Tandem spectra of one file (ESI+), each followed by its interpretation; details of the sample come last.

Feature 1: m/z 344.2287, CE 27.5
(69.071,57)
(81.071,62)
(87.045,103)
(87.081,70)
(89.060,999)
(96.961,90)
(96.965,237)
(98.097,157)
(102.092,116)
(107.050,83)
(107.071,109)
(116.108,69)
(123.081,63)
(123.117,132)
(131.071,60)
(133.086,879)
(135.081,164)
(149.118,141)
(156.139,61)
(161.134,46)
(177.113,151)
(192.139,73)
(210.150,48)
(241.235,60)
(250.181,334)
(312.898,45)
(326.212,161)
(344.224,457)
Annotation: [M+NH4]+ of C14H30O8, probably heptaethylene glycol, OCCOCCOCCOCCOCCOCCOCCO. Confidence 0.80. Retention time: 0.9 min.
Annotated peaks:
210.150 C12H20NO2+
177.113 C8H17O4+ from *CCOCCOCCOCCO
156.139 C9H18NO+
149.118 C7H17O3+
135.081 C9H11O+
133.086 C6H13O3+ from *CCOCCOCCO
131.071 C6H11O3+
123.117 C9H15+
123.081 C8H11O+
107.071 C4H11O3+ from *OCCOCCO
107.050 C7H7O+
89.060 C4H9O2+ from *CCOCCO
87.081 C5H11O+
87.045 C4H7O2+
81.071 C6H9+
69.071 C5H9+
Ranked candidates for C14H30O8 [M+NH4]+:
heptaethylene glycol, OCCOCCOCCOCCOCCOCCOCCO: 80%
not listed: 20%

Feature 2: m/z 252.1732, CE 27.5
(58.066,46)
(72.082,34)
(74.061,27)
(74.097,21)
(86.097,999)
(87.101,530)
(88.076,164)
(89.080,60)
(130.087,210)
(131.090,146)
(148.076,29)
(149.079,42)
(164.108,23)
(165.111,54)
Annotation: By mass alone: 88.076 C4H10NO+, 86.097 C5H12N+. The spectrum may be mixed. Retention time: 0.9 min.

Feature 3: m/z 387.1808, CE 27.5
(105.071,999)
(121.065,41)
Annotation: [M+H]+ of C22H26O6; best candidate, uncertain: Cc1ccc(C2OC3COC(c4ccc(C)cc4)OC3C(C(O)CO)O2)cc1. Confidence 0.50. Retention time: 1.1 min.
Annotated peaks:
121.065 C8H9O+
105.071 C8H9+
Ranked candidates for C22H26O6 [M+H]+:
Cc1ccc(C2OC3COC(c4ccc(C)cc4)OC3C(C(O)CO)O2)cc1: 50%
Cc1ccc(C2OCC(C3OC(c4ccc(C)cc4)OC3C(O)CO)O2)cc1: 5%
Cc1ccc(C2OCC(C(O)C(O)C3COC(c4ccc(C)cc4)O3)O2)cc1: 4%
not listed: 41%

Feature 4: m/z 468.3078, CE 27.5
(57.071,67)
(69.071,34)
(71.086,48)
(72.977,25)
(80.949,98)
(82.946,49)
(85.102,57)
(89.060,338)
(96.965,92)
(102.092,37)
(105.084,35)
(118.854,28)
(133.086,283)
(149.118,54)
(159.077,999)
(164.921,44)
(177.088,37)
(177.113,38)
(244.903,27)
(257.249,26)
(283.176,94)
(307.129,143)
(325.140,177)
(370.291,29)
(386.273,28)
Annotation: Candidate ion formulas, none certain: C24H42N3O6+ (53% of fragment height). By mass alone: 159.077 C6H11N2O3+, 149.118 C7H17O3+, 133.086 C6H13O3+, 89.060 C4H9O2+. Retention time: 1.2 min.

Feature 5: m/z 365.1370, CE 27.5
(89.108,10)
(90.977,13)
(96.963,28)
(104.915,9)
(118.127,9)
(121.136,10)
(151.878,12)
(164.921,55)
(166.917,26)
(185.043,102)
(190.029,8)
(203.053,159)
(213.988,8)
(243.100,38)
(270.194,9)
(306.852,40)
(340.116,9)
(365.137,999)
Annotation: Ion formula probably C20H22NaO5+. Another ion of the same compound would help confirm this. Retention time: 1.5 min.

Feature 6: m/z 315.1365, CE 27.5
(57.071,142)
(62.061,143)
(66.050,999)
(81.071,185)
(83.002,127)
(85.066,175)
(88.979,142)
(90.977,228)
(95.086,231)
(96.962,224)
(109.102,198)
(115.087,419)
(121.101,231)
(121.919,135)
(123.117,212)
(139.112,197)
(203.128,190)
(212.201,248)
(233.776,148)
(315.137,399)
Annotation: Composition C17H24KO3+; not identified further. Another ion of the same compound would help confirm this. Retention time: 1.5 min.

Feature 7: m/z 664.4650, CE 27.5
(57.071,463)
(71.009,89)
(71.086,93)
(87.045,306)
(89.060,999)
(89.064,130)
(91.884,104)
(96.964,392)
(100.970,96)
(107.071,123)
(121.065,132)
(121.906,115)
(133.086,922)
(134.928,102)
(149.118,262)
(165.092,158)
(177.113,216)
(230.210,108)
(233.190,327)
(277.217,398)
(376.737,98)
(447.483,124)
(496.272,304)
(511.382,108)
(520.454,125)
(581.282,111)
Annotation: [M+NH4]+ of C34H62O11; best candidate, uncertain: Oxtoxynol-10, CC(C)(C)CC(C)(C)c1ccc(OCCOCCOCCOCCOCCOCCOCCOCCOCCOCCO)cc1. Confidence 0.51. Retention time: 1.8 min.
Annotated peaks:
277.217 C18H29O2+
233.190 C16H25O+
177.113 C8H17O4+
165.092 C10H13O2+
149.118 C7H17O3+
133.086 C6H13O3+
121.065 C8H9O+
107.071 C4H11O3+
89.060 C4H9O2+
87.045 C4H7O2+
71.086 C5H11+
57.071 C4H9+
Ranked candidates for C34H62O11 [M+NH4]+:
Oxtoxynol-10, CC(C)(C)CC(C)(C)c1ccc(OCCOCCOCCOCCOCCOCCOCCOCCOCCOCCO)cc1: 51%
not listed: 49%

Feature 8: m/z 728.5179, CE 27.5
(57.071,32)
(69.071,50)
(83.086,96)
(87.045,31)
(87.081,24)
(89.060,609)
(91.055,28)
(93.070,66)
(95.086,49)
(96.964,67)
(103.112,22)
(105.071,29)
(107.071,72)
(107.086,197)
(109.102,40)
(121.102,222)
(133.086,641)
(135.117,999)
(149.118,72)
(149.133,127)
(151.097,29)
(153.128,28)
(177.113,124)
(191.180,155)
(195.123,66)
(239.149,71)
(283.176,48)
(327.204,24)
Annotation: Ion formula probably C36H74NO13+. This spectrum alone may not be enough to confirm it. Confidence 0.81. Retention time: 1.8 min.
Annotated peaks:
283.176 C12H27O7+
239.149 C10H23O6+
195.123 C8H19O5+
191.180 C14H23+
177.113 C8H17O4+
149.133 C11H17+
149.118 C7H17O3+
135.117 C10H15+
133.086 C6H13O3+
121.102 C9H13+
107.086 C8H11+
107.071 C4H11O3+
95.086 C7H11+
93.070 C7H9+
89.060 C4H9O2+
83.086 C6H11+
69.071 C5H9+
Ranked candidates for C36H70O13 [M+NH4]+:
CCCCCCCCCC(=O)OCCOCCOCCOCCOCCOCCOCCOCCOCCOCCOC(=O)CCCCC: 12%
CCCCC(CC)C(=O)OCCOCCOCCOCCOCCOCCOCCOCCOCCOCCOC(=O)C(CC)CCCC: 8%
CCCCCCCC(=O)OCCOCCOCCOCCOCCOCCOCCOCCOCCOCCOC(=O)C(CC)CCCC: 4%
not listed: 76%

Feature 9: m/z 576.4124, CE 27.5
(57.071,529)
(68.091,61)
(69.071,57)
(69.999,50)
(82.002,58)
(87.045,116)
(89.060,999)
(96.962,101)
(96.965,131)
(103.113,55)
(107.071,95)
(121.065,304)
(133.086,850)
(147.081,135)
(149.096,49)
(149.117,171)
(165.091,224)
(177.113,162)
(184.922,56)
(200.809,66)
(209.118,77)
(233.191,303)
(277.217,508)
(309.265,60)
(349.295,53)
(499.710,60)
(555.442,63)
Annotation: [M+NH4]+ of C30H54O9; best candidate, uncertain: Anapoe-X-114, CC(C)(C)CC(C)(C)c1ccc(OCCOCCOCCOCCOCCOCCOCCOCCO)cc1. Confidence 0.50. Retention time: 1.9 min.
Annotated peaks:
349.295 C19H41O5+
277.217 C18H29O2+
233.191 C16H25O+
209.118 C12H17O3+
177.113 C8H17O4+
165.091 C10H13O2+
149.117 C7H17O3+
149.096 C10H13O+
147.081 C10H11O+
133.086 C6H13O3+
121.065 C8H9O+
107.071 C4H11O3+
103.113 C6H15O+
89.060 C4H9O2+
87.045 C4H7O2+
69.071 C5H9+
57.071 C4H9+
Ranked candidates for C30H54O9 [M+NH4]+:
Anapoe-X-114, CC(C)(C)CC(C)(C)c1ccc(OCCOCCOCCOCCOCCOCCOCCOCCO)cc1: 50%
CCCCCCCCc1ccc(OCCOCCOCCOCCOCCOCCOCCOCCO)cc1: 11%
not listed: 39%

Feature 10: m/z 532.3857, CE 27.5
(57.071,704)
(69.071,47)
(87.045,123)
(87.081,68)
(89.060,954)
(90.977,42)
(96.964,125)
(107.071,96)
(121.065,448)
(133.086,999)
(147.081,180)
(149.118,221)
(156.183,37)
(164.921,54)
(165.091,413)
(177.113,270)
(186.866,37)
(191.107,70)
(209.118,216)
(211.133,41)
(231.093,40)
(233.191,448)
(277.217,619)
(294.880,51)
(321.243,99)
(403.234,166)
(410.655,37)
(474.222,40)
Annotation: [M+NH4]+ of C28H50O8, probably CC(C)(C)CC(C)(C)c1ccc(OCCOCCOCCOCCOCCOCCOCCO)cc1. Confidence 0.76. Retention time: 1.9 min.
Annotated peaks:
403.234 C20H35O8+ from *c1ccc(OCCOCCOCCOCCOCCOCCOCCO)cc1
277.217 C18H29O2+ from *CCOCCOc1ccc(C(C)(C)CC(C)(C)C)cc1
233.191 C16H25O+ from *CCOc1ccc(C(C)(C)CC(C)(C)C)cc1
211.133 C12H19O3+
209.118 C12H17O3+
191.107 C12H15O2+
165.091 C10H13O2+
149.118 C7H17O3+
147.081 C10H11O+
121.065 C8H9O+
107.071 C4H11O3+ from *OCCOCCO
87.081 C5H11O+
87.045 C4H7O2+
69.071 C5H9+
57.071 C4H9+ from *C(C)(C)C
Ranked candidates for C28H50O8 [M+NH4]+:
CC(C)(C)CC(C)(C)c1ccc(OCCOCCOCCOCCOCCOCCOCCO)cc1: 76%
not listed: 24%

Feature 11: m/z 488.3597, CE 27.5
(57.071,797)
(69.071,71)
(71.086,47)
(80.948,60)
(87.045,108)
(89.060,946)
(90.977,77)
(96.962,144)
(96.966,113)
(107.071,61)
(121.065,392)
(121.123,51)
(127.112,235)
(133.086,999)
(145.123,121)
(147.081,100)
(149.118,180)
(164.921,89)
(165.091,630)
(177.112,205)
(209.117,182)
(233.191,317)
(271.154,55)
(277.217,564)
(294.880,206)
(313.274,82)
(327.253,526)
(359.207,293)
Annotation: [M+NH4]+ of C26H46O7, probably CC(C)(C)CC(C)(C)c1ccc(OCCOCCOCCOCCOCCOCCO)cc1. Confidence 0.71. Retention time: 1.9 min.
Annotated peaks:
359.207 C18H31O7+ from *c1ccc(OCCOCCOCCOCCOCCOCCO)cc1
327.253 C19H35O4+
313.274 C19H37O3+
271.154 C14H23O5+
233.191 C16H25O+ from *CCOc1ccc(C(C)(C)CC(C)(C)C)cc1
209.117 C12H17O3+
165.091 C10H13O2+
149.118 C7H17O3+
147.081 C10H11O+
145.123 C8H17O2+
127.112 C8H15O+
121.065 C8H9O+
107.071 C4H11O3+ from *OCCOCCO
87.045 C4H7O2+
71.086 C5H11+ from *CC(C)(C)C
69.071 C5H9+
57.071 C4H9+ from *C(C)(C)C
Ranked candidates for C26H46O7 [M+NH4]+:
CC(C)(C)CC(C)(C)c1ccc(OCCOCCOCCOCCOCCOCCO)cc1: 71%
not listed: 29%

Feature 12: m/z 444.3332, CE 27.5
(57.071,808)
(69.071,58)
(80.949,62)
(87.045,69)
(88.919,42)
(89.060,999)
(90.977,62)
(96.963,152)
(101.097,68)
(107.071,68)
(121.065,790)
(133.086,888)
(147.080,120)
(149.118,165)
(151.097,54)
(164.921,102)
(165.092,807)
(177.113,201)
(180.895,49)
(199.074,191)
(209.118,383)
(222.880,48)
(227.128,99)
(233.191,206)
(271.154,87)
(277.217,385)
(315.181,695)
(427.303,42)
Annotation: [M+NH4]+ of C24H42O6, probably CC(C)(C)CC(C)(C)c1ccc(OCCOCCOCCOCCOCCO)cc1. Class: Benzene and substituted derivatives. Confidence 0.75. Retention time: 2.0 min.
Annotated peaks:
315.181 C16H27O6+ from *c1ccc(OCCOCCOCCOCCOCCO)cc1
271.154 C14H23O5+
233.191 C16H25O+ from *CCOc1ccc(C(C)(C)CC(C)(C)C)cc1
227.128 C12H19O4+
209.118 C12H17O3+
165.092 C10H13O2+
151.097 C6H15O4+ from *OCCOCCOCCO
149.118 C7H17O3+
147.080 C10H11O+
121.065 C8H9O+
107.071 C4H11O3+ from *OCCOCCO
101.097 C6H13O+
87.045 C4H7O2+
69.071 C5H9+
57.071 C4H9+ from *C(C)(C)C
Ranked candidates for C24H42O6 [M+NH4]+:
CC(C)(C)CC(C)(C)c1ccc(OCCOCCOCCOCCOCCO)cc1: 75%
not listed: 25%

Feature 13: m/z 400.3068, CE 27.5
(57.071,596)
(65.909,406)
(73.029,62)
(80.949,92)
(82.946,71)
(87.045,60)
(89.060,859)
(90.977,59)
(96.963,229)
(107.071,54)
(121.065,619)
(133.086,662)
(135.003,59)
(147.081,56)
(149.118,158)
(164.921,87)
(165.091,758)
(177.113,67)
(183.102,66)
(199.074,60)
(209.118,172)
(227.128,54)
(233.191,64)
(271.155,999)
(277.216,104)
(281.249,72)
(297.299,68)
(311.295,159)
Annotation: [M+NH4]+ of C22H38O5, probably Triton X-45(n=4), CC(C)(C)CC(C)(C)c1ccc(OCCOCCOCCOCCO)cc1. Confidence 0.77. Retention time: 2.0 min.
Annotated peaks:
311.295 C20H39O2+
271.155 C14H23O5+ from *c1ccc(OCCOCCOCCOCCO)cc1
227.128 C12H19O4+
209.118 C12H17O3+
183.102 C10H15O3+
165.091 C10H13O2+
149.118 C7H17O3+
147.081 C10H11O+
121.065 C8H9O+
107.071 C4H11O3+ from *OCCOCCO
87.045 C4H7O2+
73.029 C3H5O2+
57.071 C4H9+ from *C(C)(C)C
Ranked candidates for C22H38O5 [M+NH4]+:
Triton X-45(n=4), CC(C)(C)CC(C)(C)c1ccc(OCCOCCOCCOCCO)cc1: 77%
not listed: 23%

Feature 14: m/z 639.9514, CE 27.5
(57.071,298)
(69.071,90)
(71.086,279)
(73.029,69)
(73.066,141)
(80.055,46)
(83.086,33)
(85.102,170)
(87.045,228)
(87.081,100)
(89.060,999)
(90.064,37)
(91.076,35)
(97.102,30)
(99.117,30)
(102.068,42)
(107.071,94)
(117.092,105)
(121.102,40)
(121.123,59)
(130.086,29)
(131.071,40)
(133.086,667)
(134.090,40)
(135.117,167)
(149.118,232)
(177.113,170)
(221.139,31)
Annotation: By mass alone: 149.118 C7H17O3+, 135.117 C10H15+, 133.086 C6H13O3+, 117.092 C6H13O2+, 107.071 C4H11O3+, 89.060 C4H9O2+, 87.081 C5H11O+, 87.045 C4H7O2+. Retention time: 2.1 min.

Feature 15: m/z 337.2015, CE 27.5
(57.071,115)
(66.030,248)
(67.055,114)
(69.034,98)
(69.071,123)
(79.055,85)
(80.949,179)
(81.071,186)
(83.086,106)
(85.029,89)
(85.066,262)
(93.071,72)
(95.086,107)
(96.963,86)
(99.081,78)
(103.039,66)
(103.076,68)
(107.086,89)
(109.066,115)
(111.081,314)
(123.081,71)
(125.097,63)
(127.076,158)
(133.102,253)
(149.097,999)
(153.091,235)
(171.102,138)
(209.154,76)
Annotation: Ion C19H29O5+, likely [M+H]+ of C19H28O5; structure open. Confidence 0.90. Retention time: 3.2 min.
Annotated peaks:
209.154 C13H21O2+
171.102 C9H15O3+
153.091 C9H13O2+
149.097 C10H13O+
133.102 C10H13+
127.076 C7H11O2+
125.097 C8H13O+
123.081 C8H11O+
111.081 C7H11O+
109.066 C7H9O+
107.086 C8H11+
103.076 C5H11O2+
103.039 C4H7O3+
99.081 C6H11O+
95.086 C7H11+
93.071 C7H9+
85.066 C5H9O+
85.029 C4H5O2+
83.086 C6H11+
81.071 C6H9+
79.055 C6H7+
69.071 C5H9+
69.034 C4H5O+
67.055 C5H7+
57.071 C4H9+

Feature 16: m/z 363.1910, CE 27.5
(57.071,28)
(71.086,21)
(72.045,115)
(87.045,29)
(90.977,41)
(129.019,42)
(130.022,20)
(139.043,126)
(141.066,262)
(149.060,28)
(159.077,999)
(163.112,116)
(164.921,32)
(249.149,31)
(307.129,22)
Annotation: Ion formula probably C19H27N2O5+. May be an in-source fragment. Confidence 0.87. Retention time: 3.5 min.
Annotated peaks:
163.112 C11H15O+
159.077 C6H11N2O3+
141.066 C6H9N2O2+
129.019 C5H5O4+
72.045 C3H6NO+

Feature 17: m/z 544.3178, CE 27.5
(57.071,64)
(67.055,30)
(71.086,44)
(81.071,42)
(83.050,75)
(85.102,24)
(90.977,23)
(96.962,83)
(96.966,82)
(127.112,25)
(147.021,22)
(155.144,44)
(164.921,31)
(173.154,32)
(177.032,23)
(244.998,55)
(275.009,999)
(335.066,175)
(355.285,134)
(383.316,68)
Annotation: Ion formula probably C29H48NNaO5P+. Another ion of the same compound would help confirm this. Confidence 0.54. Retention time: 5.4 min.
Annotated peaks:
275.009 C11H9NaO5P+
244.998 C10H7NaO4P+
155.144 C10H19O+
83.050 C5H7O+
81.071 C6H9+
71.086 C5H11+
57.071 C4H9+

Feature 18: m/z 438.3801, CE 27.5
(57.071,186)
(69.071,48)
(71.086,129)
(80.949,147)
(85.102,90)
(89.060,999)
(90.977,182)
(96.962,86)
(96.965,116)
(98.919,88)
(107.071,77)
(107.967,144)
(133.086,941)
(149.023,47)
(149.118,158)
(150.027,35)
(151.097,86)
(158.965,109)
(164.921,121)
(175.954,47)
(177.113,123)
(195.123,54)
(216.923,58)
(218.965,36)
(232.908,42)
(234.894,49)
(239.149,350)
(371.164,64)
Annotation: Ion C23H52NO6+, likely [M+NH4]+ of C23H48O6; structure open. Confidence 0.85. Retention time: 7.3 min.
Annotated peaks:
239.149 C10H23O6+
195.123 C8H19O5+
151.097 C6H15O4+
149.118 C7H17O3+
107.071 C4H11O3+
85.102 C6H13+
71.086 C5H11+
69.071 C5H9+
57.071 C4H9+
Ranked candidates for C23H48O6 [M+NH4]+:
2-[2-[2-[2-(2-tridecoxyethoxy)ethoxy]ethoxy]ethoxy]ethanol, CCCCCCCCCCCCCOCCOCCOCCOCCOCCO: 13%
CCCCCCCCCCCC(C)OCCOCCOCCOCCOCCO (in silico): 8%
CCCCCCCC(CCCCC)OCCOCCOCCOCCOCCO: 3%
not listed: 76%

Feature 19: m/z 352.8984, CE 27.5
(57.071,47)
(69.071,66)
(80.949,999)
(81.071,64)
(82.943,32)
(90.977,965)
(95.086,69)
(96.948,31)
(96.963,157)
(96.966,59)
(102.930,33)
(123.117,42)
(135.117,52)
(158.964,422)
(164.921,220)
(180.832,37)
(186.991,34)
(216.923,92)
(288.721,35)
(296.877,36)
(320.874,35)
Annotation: Likely inorganic or metal-containing ion. Confidence 0.80. Retention time: 7.8 min.

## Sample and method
Source: Homo sapiens
Mass spectrometer: Thermo Q Exactive Orbitrap
Clinical group: healthy
Extract: acetonitrile phase (polar lipids)
Material: adipose tissue
Sample metadata: sample source: Abdominal WAT; chromatography: Reversed phase; Thermo Accucore C18 (150 x 2.1mm,2.6um); extraction phase: ACN
Dataset: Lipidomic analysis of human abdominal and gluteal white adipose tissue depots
